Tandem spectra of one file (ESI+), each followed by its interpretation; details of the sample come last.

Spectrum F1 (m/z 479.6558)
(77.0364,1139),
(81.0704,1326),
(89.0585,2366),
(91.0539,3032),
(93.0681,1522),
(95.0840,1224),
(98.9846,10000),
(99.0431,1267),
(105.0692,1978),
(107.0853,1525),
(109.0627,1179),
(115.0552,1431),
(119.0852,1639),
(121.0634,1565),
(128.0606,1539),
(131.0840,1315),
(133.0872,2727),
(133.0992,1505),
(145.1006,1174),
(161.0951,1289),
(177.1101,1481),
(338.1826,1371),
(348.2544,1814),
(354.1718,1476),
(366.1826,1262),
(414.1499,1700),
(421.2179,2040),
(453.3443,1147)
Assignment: Small ions: 119.0852 C9H11+, 107.0853 C8H11+, 91.0539 C7H7+, 81.0704 C6H9+. RT = 5.0 min

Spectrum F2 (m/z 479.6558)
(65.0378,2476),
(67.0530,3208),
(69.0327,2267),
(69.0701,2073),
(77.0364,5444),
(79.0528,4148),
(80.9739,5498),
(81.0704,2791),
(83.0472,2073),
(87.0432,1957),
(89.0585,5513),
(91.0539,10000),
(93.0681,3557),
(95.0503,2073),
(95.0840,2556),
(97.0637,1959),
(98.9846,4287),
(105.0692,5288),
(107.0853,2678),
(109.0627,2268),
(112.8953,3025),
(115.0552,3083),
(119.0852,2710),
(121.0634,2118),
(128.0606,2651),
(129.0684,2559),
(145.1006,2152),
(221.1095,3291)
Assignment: Small ions: 119.0852 C9H11+, 107.0853 C8H11+, 91.0539 C7H7+, 81.0704 C6H9+, 69.0701 C5H9+. RT = 5.0 min

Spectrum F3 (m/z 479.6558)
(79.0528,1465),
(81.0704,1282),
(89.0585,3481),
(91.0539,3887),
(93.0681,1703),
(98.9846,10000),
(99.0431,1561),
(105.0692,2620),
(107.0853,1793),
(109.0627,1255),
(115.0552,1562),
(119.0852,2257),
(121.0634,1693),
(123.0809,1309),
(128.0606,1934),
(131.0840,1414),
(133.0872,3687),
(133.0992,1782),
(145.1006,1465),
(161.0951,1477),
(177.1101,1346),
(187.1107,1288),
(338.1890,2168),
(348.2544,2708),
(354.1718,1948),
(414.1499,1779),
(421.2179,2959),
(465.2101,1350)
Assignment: Small ions: 123.0809 C8H11O+, 119.0852 C9H11+, 107.0853 C8H11+, 91.0539 C7H7+, 81.0704 C6H9+. RT = 5.1 min

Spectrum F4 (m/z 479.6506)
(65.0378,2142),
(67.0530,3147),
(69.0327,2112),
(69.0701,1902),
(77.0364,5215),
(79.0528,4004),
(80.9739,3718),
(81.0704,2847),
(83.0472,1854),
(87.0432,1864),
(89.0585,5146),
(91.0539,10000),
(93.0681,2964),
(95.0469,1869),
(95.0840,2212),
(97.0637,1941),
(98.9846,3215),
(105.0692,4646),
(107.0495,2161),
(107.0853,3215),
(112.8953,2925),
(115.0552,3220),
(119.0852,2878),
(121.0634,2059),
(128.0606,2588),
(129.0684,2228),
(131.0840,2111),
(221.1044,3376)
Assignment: Small ions: 119.0852 C9H11+, 107.0853 C8H11+, 107.0495 C7H7O+, 91.0539 C7H7+, 81.0704 C6H9+, 69.0701 C5H9+. RT = 5.1 min

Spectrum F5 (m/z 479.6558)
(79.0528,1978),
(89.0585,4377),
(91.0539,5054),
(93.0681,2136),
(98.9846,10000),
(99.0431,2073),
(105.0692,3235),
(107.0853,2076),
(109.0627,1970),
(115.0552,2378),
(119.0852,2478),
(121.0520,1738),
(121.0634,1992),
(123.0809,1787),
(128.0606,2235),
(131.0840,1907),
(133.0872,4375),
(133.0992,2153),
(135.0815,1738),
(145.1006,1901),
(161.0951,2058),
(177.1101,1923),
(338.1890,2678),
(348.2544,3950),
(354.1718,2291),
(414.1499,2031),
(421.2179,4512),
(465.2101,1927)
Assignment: Small ions: 123.0809 C8H11O+, 119.0852 C9H11+, 107.0853 C8H11+, 91.0539 C7H7+. RT = 5.1 min

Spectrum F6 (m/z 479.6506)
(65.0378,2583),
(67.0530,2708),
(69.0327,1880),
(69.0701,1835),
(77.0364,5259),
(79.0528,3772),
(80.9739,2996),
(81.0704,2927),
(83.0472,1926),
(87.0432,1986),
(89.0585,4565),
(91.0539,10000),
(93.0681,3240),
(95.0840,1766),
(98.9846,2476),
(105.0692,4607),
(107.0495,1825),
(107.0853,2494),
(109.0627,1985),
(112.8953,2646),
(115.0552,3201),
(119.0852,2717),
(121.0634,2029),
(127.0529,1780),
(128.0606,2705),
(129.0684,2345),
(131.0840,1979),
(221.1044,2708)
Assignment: Small ions: 119.0852 C9H11+, 107.0853 C8H11+, 107.0495 C7H7O+, 91.0539 C7H7+, 81.0704 C6H9+, 69.0701 C5H9+. RT = 5.1 min

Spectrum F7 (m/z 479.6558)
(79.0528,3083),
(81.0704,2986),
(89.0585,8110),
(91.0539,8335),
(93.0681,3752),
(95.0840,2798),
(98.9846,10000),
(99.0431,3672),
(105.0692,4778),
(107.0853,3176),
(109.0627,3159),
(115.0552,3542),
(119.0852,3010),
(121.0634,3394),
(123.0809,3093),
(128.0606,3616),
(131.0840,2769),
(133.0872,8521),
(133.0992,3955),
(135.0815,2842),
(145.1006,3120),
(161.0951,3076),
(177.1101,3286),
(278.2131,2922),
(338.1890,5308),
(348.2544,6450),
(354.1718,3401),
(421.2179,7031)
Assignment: Small ions: 123.0809 C8H11O+, 119.0852 C9H11+, 107.0853 C8H11+, 91.0539 C7H7+, 81.0704 C6H9+. RT = 5.1 min

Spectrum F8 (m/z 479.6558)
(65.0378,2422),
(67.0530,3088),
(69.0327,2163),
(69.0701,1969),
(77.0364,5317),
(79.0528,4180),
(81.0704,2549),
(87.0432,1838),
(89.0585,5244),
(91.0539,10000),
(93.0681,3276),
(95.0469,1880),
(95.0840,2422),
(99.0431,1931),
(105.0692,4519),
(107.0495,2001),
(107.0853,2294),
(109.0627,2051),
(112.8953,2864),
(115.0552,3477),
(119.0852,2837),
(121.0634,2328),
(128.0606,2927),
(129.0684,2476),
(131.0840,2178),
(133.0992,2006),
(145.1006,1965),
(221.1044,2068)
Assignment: Small ions: 119.0852 C9H11+, 107.0853 C8H11+, 107.0495 C7H7O+, 91.0539 C7H7+, 81.0704 C6H9+, 69.0701 C5H9+. RT = 5.1 min

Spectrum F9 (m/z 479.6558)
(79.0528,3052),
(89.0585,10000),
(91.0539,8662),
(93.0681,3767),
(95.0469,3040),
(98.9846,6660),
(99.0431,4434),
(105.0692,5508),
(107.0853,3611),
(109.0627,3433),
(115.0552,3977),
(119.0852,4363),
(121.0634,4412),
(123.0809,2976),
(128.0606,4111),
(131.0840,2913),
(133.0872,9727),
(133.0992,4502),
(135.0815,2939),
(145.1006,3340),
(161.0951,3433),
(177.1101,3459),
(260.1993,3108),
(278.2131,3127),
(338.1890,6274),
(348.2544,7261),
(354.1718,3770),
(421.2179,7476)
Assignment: Small ions: 123.0809 C8H11O+, 119.0852 C9H11+, 107.0853 C8H11+, 91.0539 C7H7+. RT = 5.1 min

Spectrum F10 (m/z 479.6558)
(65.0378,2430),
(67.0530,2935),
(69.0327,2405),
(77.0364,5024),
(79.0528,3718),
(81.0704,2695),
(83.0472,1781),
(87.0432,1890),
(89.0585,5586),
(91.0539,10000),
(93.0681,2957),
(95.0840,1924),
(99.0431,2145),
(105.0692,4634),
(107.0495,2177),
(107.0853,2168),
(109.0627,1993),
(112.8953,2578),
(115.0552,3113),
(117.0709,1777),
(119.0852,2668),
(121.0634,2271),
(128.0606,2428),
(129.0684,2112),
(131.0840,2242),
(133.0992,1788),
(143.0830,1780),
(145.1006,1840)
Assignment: Small ions: 119.0852 C9H11+, 107.0853 C8H11+, 107.0495 C7H7O+, 91.0539 C7H7+, 81.0704 C6H9+. RT = 5.1 min

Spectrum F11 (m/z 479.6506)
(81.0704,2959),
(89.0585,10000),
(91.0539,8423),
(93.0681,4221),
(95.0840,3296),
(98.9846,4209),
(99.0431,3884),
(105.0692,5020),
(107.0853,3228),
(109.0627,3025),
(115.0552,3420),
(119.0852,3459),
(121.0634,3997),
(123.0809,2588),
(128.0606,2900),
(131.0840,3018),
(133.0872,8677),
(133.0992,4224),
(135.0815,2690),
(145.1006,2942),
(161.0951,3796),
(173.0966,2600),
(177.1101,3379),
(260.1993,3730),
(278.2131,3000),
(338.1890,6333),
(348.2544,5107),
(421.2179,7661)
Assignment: Small ions: 123.0809 C8H11O+, 119.0852 C9H11+, 107.0853 C8H11+, 91.0539 C7H7+, 81.0704 C6H9+. RT = 5.1 min

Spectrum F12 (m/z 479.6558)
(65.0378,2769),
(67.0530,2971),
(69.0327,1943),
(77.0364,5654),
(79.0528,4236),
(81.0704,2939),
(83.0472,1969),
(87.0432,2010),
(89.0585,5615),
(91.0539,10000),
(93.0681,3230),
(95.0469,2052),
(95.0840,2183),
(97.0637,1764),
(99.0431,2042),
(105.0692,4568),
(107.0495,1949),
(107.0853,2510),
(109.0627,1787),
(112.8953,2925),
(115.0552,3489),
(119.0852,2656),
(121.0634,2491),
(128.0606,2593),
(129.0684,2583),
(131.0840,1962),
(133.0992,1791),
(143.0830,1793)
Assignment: Small ions: 119.0852 C9H11+, 107.0853 C8H11+, 107.0495 C7H7O+, 91.0539 C7H7+, 81.0704 C6H9+. RT = 5.1 min

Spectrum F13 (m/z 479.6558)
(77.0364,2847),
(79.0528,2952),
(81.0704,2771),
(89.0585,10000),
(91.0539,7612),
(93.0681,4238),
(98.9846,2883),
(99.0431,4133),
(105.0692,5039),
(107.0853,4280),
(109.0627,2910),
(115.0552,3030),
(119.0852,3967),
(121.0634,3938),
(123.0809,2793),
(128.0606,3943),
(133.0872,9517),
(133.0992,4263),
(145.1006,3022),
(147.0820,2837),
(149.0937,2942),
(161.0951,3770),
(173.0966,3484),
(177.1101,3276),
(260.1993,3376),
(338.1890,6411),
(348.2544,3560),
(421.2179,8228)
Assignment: Small ions: 123.0809 C8H11O+, 119.0852 C9H11+, 107.0853 C8H11+, 91.0539 C7H7+, 81.0704 C6H9+. RT = 5.1 min

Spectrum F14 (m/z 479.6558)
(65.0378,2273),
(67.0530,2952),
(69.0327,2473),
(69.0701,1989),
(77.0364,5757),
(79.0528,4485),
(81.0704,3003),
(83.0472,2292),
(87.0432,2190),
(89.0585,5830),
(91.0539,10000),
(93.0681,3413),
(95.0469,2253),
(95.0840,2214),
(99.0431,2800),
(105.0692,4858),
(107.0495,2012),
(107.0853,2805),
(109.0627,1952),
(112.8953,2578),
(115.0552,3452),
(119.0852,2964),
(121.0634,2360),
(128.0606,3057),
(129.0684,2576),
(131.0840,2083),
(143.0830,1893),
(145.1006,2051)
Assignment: Small ions: 119.0852 C9H11+, 107.0853 C8H11+, 107.0495 C7H7O+, 91.0539 C7H7+, 81.0704 C6H9+, 69.0701 C5H9+. RT = 5.1 min

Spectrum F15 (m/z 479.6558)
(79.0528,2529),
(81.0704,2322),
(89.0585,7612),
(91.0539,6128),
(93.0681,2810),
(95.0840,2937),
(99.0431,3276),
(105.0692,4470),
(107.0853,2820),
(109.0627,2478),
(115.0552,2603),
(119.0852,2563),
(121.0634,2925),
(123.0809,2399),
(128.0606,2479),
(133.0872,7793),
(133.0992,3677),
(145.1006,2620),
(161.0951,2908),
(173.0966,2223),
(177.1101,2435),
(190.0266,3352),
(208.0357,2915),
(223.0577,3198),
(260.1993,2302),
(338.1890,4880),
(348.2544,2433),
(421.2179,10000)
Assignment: Small ions: 123.0809 C8H11O+, 119.0852 C9H11+, 107.0853 C8H11+, 91.0539 C7H7+, 81.0704 C6H9+. RT = 5.1 min

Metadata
Species named by the depositors: Water
Preparation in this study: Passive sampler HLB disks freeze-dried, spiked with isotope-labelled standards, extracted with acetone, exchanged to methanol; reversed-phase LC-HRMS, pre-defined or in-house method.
Method: in-house method, reversed-phase LC-HRMS
Material: river water passive sampler extract
MassIVE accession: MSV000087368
